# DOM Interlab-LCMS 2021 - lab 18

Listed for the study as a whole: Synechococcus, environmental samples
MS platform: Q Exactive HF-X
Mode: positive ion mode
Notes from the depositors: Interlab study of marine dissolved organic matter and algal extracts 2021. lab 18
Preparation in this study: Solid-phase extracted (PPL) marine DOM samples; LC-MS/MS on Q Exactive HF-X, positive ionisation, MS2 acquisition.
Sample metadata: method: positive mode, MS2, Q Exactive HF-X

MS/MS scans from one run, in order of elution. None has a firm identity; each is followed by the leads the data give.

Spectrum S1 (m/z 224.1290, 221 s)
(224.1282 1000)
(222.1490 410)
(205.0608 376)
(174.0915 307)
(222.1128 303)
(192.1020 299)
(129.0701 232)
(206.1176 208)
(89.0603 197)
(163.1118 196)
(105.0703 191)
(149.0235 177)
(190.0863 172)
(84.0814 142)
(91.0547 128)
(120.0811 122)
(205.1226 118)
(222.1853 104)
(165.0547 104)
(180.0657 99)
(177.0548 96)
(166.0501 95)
Best ion formula, uncertain: C12H18NO3+. Estimated probability 0.88.
Annotated peaks: 224.1282 = precursor | 206.1176 = C12H16NO2+ loss of H2O | 192.1020 = C11H14NO2+ loss of CH4O | 190.0863 = C11H12NO2+ loss of CH6O | 180.0657 = C9H10NO3+ loss of C3H8 | 174.0915 = C11H12NO+ loss of CH6O2 | 166.0501 = C8H8NO3+ loss of C4H10 | 165.0547 = C9H9O3+ loss of C3H9N | 163.1118 = C11H15O+ loss of CH3NO2 | 129.0701 = C10H9+ loss of C2H9NO3 | 120.0811 = C8H10N+ | 105.0703 = C8H9+ | 91.0547 = C7H7+ | 84.0814 = C5H10N+

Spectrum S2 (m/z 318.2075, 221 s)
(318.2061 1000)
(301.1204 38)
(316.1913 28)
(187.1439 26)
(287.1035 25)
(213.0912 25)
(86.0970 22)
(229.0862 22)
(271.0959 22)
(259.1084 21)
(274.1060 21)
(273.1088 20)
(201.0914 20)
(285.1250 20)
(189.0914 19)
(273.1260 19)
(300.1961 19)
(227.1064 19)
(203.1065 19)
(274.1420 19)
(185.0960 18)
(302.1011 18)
Best ion formula, uncertain: C19H28NO3+.

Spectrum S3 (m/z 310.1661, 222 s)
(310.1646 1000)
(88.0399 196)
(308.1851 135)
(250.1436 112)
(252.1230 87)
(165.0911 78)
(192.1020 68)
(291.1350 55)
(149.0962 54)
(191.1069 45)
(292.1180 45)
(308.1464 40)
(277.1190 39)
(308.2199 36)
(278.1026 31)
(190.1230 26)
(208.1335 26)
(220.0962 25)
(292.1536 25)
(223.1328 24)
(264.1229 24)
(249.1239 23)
Mass differences fit C2H6O to 264.1229, C2H4O2 to 250.1436. By mass alone: 88.0399 C3H6NO2+.

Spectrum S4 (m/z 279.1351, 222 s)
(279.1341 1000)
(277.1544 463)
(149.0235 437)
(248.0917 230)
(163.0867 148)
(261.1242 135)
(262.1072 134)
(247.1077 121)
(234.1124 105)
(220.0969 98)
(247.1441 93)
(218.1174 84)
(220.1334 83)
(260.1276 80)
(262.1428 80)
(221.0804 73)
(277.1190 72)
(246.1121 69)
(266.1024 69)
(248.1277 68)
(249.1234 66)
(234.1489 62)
The ion is C14H19N2O4+. Estimated probability 0.97.
Annotated peaks: 279.1341 = precursor | 262.1072 = C14H16NO4+ loss of NH3 | 261.1242 = C14H17N2O3+ loss of H2O | 249.1234 = C13H17N2O3+ loss of CH2O | 248.0917 = C13H14NO4+ loss of CH5N | 247.1077 = C13H15N2O3+ loss of CH4O | 234.1124 = C13H16NO3+ loss of CH3NO | 221.0804 = C12H13O4+ loss of C2H6N2 | 220.1334 = C13H18NO2+ loss of CHNO2 | 220.0969 = C12H14NO3+ loss of C2H5NO | 218.1174 = C13H16NO2+ loss of CH3NO2 | 163.0867 = C9H11N2O+ | 149.0235 = C8H5O3+

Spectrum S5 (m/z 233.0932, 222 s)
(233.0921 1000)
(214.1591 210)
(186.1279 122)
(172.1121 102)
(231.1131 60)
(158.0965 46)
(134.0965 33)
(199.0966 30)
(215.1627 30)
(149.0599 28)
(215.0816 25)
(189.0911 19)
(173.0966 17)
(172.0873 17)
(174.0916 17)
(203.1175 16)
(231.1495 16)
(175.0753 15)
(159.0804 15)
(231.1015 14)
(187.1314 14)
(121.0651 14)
Best ion formula, uncertain: C12H13N2O3+. This spectrum alone may not be enough to confirm it.

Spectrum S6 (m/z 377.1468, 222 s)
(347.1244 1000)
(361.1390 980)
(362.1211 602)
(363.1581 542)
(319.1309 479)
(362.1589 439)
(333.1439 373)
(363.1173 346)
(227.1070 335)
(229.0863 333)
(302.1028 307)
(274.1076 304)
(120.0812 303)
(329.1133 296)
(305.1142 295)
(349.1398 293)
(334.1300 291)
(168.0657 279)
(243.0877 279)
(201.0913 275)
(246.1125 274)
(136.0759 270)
Best ion formula, uncertain: C17H21N4O6+. This spectrum alone may not be enough to confirm it. Estimated probability 0.56.
Structure candidates for C17H20N4O6 [M+H]+, most likely first: Riboflavin, Cc1cc2nc3c(=O)[nH]c(=O)nc-3n(CC(O)C(O)C(O)CO)c2cc1C, p=0.38 | Cc1cc2nc3[nH]c(=O)n(CC(O)C(O)C(O)CO)c(=O)c3nc2cc1C, p=0.05 | Cc1cccc2c1nc1c(=O)n(C)c(=O)nc-1n2CC(O)C(O)C(O)CO, p=0.03 | Cc1cc2nc(-c3nnco3)c(=O)n(CC(O)C(O)C(O)CO)c2cc1C, p=0.03 | none of these, p=0.51
Annotated peaks: 362.1211 = C16H18N4O6+• | 319.1309 = C16H19N2O5+ loss of CH2N2O | 305.1142 = C15H17N2O5+ loss of C2H4N2O | 302.1028 = C16H16NO5+ loss of CH5N3O | 274.1076 = C15H16NO4+ | 246.1125 = C14H16NO3+ | 229.0863 = C14H13O3+ | 227.1070 = C15H15O2+ | 201.0913 = C13H13O2+ | 168.0657 = C8H10NO3+ | 136.0759 = C8H10NO+ | 120.0812 = C8H10N+

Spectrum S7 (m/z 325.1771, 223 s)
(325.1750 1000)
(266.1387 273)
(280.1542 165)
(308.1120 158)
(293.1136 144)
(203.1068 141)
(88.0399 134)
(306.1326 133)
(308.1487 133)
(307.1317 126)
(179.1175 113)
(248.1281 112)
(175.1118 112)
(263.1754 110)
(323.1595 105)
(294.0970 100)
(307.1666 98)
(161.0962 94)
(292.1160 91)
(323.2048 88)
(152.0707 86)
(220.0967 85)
C16H25N2O5+; most likely C16H21NO5 as [M+NH4]+. No structure assigned. Estimated probability 0.84.
Annotated peaks: 325.1750 = precursor | 308.1487 = C16H22NO5+ loss of NH3 | 307.1666 = C16H23N2O4+ loss of H2O | 280.1542 = C15H22NO4+ loss of CH3NO | 266.1387 = C14H20NO4+ loss of C2H5NO | 263.1754 = C15H23N2O2+ loss of CH2O3 | 248.1281 = C14H18NO3+ loss of C2H7NO2 | 220.0967 = C12H14NO3+ | 203.1068 = C13H15O2+ | 179.1175 = C10H15N2O+ | 175.1118 = C12H15O+ | 161.0962 = C11H13O+ | 152.0707 = C8H10NO2+ | 88.0399 = C3H6NO2+

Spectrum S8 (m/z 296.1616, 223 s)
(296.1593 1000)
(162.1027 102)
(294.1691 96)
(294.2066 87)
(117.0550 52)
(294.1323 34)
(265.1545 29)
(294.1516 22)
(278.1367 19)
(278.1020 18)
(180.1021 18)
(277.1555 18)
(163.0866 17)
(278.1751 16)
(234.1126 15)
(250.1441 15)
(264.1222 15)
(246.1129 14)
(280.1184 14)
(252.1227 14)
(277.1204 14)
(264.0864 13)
Best ion formula, uncertain: C14H22N3O4+. This ion alone may not settle the call.

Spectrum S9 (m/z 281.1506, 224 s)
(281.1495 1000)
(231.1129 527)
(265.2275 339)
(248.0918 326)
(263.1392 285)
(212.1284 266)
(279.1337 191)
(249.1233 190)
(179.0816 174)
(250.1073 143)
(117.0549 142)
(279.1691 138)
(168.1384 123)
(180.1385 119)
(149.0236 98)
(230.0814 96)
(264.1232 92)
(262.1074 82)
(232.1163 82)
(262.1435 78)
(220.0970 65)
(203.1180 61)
Best ion formula, uncertain: C14H21N2O4+. This ion alone may not settle the call. Estimated probability 0.80.
Annotated peaks: 281.1495 = precursor | 264.1232 = C14H18NO4+ loss of NH3 | 263.1392 = C14H19N2O3+ loss of H2O | 250.1073 = C13H16NO4+ loss of CH5N | 249.1233 = C13H17N2O3+ loss of CH4O | 231.1129 = C13H15N2O2+ loss of CH6O2 | 220.0970 = C12H14NO3+ loss of C2H7NO | 212.1284 = C11H18NO3+ loss of C3H3NO | 203.1180 = C12H15N2O+ loss of C2H6O3 | 180.1385 = C11H18NO+ | 179.0816 = C9H11N2O2+ | 168.1384 = C10H18NO+ | 149.0236 = C8H5O3+ | 117.0549 = C5H9O3+

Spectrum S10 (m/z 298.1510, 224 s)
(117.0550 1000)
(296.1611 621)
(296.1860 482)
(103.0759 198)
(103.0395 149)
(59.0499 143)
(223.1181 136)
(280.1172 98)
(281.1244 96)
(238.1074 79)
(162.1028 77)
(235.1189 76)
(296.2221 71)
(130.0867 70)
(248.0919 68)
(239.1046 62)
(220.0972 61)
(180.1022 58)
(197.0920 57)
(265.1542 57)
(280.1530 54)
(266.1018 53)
Best ion formula, uncertain: C11H24NO8+. Estimated probability 0.56.
Annotated peaks: 281.1244 = C11H21O8+ loss of NH3 | 235.1189 = C10H19O6+ loss of CH5NO2 | 223.1181 = C9H19O6+ loss of C2H5NO2 | 180.1022 = C10H14NO2+ | 130.0867 = C6H12NO2+ | 117.0550 = C5H9O3+ | 103.0759 = C5H11O2+ | 103.0395 = C4H7O3+ | 59.0499 = C3H7O+

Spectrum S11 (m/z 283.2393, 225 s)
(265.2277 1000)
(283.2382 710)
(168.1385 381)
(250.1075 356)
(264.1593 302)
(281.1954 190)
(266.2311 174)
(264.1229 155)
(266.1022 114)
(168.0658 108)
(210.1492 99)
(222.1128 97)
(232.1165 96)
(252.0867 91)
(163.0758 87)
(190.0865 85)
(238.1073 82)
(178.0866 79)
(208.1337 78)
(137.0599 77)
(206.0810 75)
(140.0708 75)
Best ion formula, uncertain: C16H31N2O2+.

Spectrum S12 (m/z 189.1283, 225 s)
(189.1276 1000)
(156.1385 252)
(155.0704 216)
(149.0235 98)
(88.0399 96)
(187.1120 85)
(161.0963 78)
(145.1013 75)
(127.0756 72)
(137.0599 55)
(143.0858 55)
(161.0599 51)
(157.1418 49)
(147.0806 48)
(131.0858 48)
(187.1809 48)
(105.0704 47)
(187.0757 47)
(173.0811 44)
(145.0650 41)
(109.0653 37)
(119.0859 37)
Best ion formula, uncertain: C13H17O+.

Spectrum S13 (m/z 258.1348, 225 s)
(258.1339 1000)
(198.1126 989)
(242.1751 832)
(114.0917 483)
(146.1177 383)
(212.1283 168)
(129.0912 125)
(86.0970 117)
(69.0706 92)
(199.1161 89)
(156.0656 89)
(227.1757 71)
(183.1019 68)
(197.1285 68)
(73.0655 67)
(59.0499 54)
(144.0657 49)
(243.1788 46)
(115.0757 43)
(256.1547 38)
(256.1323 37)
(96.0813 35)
Best ion formula, uncertain: C12H20NO5+. Estimated probability 0.72.
Annotated peaks: 258.1339 = precursor | 212.1283 = C11H18NO3+ loss of CH2O2 | 198.1126 = C10H16NO3+ loss of C2H4O2 | 183.1019 = C10H15O3+ loss of C2H5NO2 | 156.0656 = C7H10NO3+ | 146.1177 = C7H16NO2+ | 144.0657 = C6H10NO3+ | 129.0912 = C7H13O2+ | 115.0757 = C6H11O2+ | 114.0917 = C6H12NO+ | 86.0970 = C5H12N+ | 73.0655 = C4H9O+ | 69.0706 = C5H9+ | 59.0499 = C3H7O+

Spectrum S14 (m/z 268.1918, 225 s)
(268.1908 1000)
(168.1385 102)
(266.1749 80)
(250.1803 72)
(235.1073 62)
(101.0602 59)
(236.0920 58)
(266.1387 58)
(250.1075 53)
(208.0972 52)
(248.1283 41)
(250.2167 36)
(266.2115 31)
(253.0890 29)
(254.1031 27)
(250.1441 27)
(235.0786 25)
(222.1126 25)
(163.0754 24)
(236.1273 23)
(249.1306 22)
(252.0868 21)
C15H26NO3+; most likely C15H25NO3 as [M+H]+. No structure assigned.

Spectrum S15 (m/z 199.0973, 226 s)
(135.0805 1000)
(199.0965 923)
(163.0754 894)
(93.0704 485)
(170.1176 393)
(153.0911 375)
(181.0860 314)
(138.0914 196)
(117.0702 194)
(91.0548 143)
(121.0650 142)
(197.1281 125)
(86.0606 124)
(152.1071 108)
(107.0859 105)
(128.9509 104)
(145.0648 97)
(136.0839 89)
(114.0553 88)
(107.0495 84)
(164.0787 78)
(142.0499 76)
C10H15O4+; most likely C10H14O4 as [M+H]+. No structure assigned. Estimated probability 0.84.
Annotated peaks: 199.0965 = precursor | 181.0860 = C10H13O3+ loss of H2O | 163.0754 = C10H11O2+ loss of 2 H2O | 153.0911 = C9H13O2+ loss of CH2O2 | 145.0648 = C10H9O+ loss of 3 H2O | 135.0805 = C9H11O+ loss of CH2O2 + H2O | 121.0650 = C8H9O+ loss of C2H6O3 | 117.0702 = C9H9+ loss of CH6O4 | 107.0859 = C8H11+ loss of C2H4O4 | 107.0495 = C7H7O+ loss of C3H8O3 | 93.0704 = C7H9+ | 91.0548 = C7H7+

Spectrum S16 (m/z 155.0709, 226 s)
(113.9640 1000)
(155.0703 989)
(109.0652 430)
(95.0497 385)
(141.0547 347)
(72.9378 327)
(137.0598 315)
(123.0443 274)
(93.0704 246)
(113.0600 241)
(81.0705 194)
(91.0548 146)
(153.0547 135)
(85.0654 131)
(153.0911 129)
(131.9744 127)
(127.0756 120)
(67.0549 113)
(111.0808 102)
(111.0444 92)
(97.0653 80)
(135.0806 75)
The ion is C8H11O3+. Estimated probability 0.99.
Annotated peaks: 155.0703 = precursor | 141.0547 = C7H9O3+ loss of CH2 | 137.0598 = C8H9O2+ loss of H2O | 127.0756 = C7H11O2+ loss of CO | 123.0443 = C7H7O2+ loss of CH4O | 113.0600 = C6H9O2+ loss of C2H2O | 111.0808 = C7H11O+ loss of CO2 | 111.0444 = C6H7O2+ loss of C2H4O | 109.0652 = C7H9O+ loss of CH2O2 | 97.0653 = C6H9O+ loss of C2H2O2 | 95.0497 = C6H7O+ loss of C2H4O2 | 93.0704 = C7H9+ loss of CH2O3 | 91.0548 = C7H7+ loss of CH2O2 + H2O | 85.0654 = C5H9O+ loss of C3H2O2 | 81.0705 = C6H9+ loss of C2H2O3 | 67.0549 = C5H7+ loss of C3H4O3

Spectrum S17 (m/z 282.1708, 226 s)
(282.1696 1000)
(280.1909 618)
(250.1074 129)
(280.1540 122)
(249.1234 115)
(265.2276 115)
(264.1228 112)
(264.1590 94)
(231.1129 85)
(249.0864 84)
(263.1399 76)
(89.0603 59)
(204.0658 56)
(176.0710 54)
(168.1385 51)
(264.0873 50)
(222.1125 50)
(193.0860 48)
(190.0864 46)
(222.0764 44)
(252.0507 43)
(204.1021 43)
C15H24NO4+; most likely C15H23NO4 as [M+H]+. No structure assigned.

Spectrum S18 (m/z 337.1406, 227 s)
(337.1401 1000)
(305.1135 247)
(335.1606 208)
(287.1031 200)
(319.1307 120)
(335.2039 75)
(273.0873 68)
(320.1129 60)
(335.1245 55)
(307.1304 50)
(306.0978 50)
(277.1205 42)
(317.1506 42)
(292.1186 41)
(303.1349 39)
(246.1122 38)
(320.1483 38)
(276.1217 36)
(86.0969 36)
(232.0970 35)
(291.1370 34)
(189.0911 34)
C16H21N2O6+; most likely C16H20N2O6 as [M+H]+. No structure assigned. Estimated probability 0.77.
Annotated peaks: 337.1401 = precursor | 320.1129 = C16H18NO6+ loss of NH3 | 319.1307 = C16H19N2O5+ loss of H2O | 307.1304 = C15H19N2O5+ loss of CH2O | 306.0978 = C15H16NO6+ loss of CH5N | 305.1135 = C15H17N2O5+ loss of CH4O | 292.1186 = C15H18NO5+ loss of CH3NO | 287.1031 = C15H15N2O4+ loss of CH6O2 | 277.1205 = C14H17N2O4+ loss of C2H4O2 | 273.0873 = C14H13N2O4+ loss of C2H8O2 | 246.1122 = C14H16NO3+ loss of C2H5NO3 | 232.0970 = C13H14NO3+ | 189.0911 = C12H13O2+ | 86.0969 = C5H12N+

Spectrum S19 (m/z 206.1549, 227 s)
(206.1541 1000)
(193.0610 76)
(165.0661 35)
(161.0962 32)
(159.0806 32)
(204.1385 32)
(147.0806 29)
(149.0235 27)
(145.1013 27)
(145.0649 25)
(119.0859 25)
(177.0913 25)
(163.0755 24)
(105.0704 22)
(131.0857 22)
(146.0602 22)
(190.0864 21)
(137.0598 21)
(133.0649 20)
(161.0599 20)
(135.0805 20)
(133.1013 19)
Best ion formula, uncertain: C13H20NO+.

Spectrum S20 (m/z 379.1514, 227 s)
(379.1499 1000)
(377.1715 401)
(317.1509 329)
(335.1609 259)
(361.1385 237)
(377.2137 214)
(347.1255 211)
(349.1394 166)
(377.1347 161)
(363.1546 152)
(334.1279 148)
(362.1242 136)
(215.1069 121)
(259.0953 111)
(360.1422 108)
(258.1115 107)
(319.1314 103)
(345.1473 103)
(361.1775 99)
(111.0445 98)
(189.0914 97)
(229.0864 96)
Mass differences fit CH2O to 349.1394, CH4O to 347.1255, CO2 to 335.1609, CH3NO to 334.1279. By mass alone: 111.0445 C6H7O2+.

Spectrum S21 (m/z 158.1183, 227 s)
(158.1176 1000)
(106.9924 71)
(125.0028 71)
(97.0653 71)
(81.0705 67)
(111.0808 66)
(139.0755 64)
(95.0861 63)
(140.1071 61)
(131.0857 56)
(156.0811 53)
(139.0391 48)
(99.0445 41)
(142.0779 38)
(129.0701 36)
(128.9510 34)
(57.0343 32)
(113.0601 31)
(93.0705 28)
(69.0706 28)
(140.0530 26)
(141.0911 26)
The ion is C8H16NO2+. Estimated probability 0.97.
Structure candidates, most likely first: Vinylcyclohexene dioxide, C1CC2OC2CC1C1CO1 as [M+NH4]+, p=0.19 | 3-(aminomethyl)hept-4-enoic acid, CCC=CC(CN)CC(=O)O as [M+H]+, p=0.08 | 4,5-dimethyl-3-oxohexanamide, CC(C)C(C)C(=O)CC(N)=O as [M+H]+, p=0.03 | none of these, p=0.70
Annotated peaks: 158.1176 = precursor | 141.0911 = C8H13O2+ loss of NH3 | 140.1071 = C8H14NO+ loss of H2O | 113.0601 = C6H9O2+ loss of C2H7N | 111.0808 = C7H11O+ loss of CH5NO | 99.0445 = C5H7O2+ loss of C3H9N | 97.0653 = C6H9O+ loss of C2H7NO | 95.0861 = C7H11+ loss of CH5NO2 | 93.0705 = C7H9+ loss of CH7NO2 | 81.0705 = C6H9+ loss of C2H7NO2 | 69.0706 = C5H9+ loss of C3H7NO2 | 57.0343 = C3H5O+

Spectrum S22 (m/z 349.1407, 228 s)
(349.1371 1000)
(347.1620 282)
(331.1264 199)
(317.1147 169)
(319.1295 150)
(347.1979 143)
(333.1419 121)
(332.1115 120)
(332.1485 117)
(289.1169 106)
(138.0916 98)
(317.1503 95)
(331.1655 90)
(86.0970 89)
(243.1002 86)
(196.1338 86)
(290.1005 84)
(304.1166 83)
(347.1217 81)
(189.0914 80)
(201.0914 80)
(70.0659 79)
Mass differences fit CH2O to 319.1295, CH4O to 317.1147. By mass alone: 86.0970 C5H12N+, 70.0659 C4H8N+. Possible markers: 86.0970 (leucine or isoleucine immonium), 70.0659 (proline immonium).
